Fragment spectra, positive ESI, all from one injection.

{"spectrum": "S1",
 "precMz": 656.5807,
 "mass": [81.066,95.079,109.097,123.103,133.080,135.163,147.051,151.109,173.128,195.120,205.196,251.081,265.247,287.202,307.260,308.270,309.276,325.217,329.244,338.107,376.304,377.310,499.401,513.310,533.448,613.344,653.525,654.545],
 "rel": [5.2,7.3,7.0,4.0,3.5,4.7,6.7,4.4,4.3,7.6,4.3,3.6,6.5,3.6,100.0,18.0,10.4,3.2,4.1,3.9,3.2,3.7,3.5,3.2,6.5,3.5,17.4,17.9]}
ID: Tentative composition C39H78NO6+. RT 12.9 min.

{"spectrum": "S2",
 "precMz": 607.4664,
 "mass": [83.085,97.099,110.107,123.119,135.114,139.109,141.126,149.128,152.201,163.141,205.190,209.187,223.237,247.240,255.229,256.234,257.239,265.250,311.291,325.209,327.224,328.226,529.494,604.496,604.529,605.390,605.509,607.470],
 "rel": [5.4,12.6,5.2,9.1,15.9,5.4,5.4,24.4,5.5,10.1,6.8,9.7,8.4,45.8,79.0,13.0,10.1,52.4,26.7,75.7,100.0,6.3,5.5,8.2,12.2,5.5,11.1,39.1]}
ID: Small ions: 149.128 C6H17N2O2+, 83.085 C6H11+. No formula scored well. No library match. RT 12.9 min.

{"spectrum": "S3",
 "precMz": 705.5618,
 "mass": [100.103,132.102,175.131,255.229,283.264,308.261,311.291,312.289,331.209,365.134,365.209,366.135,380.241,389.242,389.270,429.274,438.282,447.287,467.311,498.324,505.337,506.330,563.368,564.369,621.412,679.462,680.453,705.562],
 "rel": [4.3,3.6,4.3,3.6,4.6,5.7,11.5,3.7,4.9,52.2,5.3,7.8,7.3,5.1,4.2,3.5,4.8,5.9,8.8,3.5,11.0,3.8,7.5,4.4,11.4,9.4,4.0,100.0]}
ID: Tentative composition C41H78NaO7+. Another ion of the same compound would help confirm this. RT 13.0 min.

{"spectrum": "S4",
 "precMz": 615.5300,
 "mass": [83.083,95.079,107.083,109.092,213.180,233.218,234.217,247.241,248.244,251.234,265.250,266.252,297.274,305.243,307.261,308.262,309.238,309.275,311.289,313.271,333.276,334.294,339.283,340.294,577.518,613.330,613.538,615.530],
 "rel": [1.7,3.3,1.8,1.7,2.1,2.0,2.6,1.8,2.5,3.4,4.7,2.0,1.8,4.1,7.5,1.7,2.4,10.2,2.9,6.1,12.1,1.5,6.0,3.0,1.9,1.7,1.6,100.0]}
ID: Tentative composition C38H72NaO4+. RT 13.0 min.
Candidates for C38H72O4 [M+Na]+, with the chance of each: 14% 2-[(Z)-octadec-9-enoyl]oxyethyl octadecanoate, CCCCCCCCC=CCCCCCCCC(=O)OCCOC(=O)CCCCCCCCCCCCCCCCC | 13% ethyl (E)-18-octadecanoyloxyoctadec-9-enoate, CCCCCCCCCCCCCCCCCC(=O)OCCCCCCCCC=CCCCCCCCC(=O)OCC | 7% diheptadecyl (E)-but-2-enedioate, CCCCCCCCCCCCCCCCCOC(=O)C=CC(=O)OCCCCCCCCCCCCCCCCC | 66% not listed
Assigned peaks: 247.241 C18H31+ | 251.234 C15H32NaO+ | 265.250 C16H34NaO+ | 305.243 C18H34NaO2+ | 309.238 C17H34NaO3+ | 309.275 C18H38NaO2+ | 313.271 C19H37O3+ | 333.276 C20H38NaO2+ | 577.518 C37H69O4+ (loss of CH3Na) | 615.530 precursor

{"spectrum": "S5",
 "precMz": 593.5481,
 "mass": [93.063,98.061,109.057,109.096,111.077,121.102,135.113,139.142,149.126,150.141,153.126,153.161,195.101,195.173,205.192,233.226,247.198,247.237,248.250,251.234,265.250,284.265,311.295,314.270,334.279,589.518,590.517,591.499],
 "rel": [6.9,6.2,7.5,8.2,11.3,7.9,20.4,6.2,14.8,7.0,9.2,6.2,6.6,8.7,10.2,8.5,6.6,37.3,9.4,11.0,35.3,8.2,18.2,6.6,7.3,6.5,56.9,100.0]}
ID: Tentative composition C38H73O4+. Some main peaks are unassigned, so the spectrum may be mixed. RT 13.0 min.

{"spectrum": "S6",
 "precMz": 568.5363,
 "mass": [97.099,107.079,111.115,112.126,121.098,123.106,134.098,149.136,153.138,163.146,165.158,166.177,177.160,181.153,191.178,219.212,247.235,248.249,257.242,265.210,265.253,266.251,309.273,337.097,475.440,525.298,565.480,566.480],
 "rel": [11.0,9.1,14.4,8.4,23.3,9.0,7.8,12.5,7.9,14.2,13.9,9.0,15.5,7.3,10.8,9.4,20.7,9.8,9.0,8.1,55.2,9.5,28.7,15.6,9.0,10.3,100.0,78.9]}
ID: Small ions: 153.138 C9H17N2+. No formula scored well. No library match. RT 13.0 min.

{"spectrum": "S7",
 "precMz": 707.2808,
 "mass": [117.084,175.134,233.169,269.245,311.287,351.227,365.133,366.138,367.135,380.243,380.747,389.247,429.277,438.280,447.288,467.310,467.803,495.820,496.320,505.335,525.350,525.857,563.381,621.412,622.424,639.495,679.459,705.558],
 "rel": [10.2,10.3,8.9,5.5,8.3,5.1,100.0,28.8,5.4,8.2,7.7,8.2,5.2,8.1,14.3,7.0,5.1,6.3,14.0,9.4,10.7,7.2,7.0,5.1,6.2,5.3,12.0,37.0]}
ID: Tentative composition C40H44NaO10+. RT 13.1 min.

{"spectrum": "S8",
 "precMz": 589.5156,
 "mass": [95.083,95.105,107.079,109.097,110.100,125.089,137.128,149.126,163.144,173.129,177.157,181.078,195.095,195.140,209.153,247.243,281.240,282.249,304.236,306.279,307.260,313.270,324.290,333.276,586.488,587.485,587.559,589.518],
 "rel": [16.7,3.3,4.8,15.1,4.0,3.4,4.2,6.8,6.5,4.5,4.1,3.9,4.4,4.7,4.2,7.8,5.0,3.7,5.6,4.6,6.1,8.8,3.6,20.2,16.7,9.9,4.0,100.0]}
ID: Tentative composition C38H69O4+. Another ion of the same compound would help confirm this. RT 13.2 min.

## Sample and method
Source: Homo sapiens
Instrument: maXis
Study design: Swab samples from pediatric cystic fibrosis patients were profiled by LC-MS/MS for metabolomics.
Sample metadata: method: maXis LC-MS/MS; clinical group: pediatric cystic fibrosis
Dataset: Pediatric CF samples
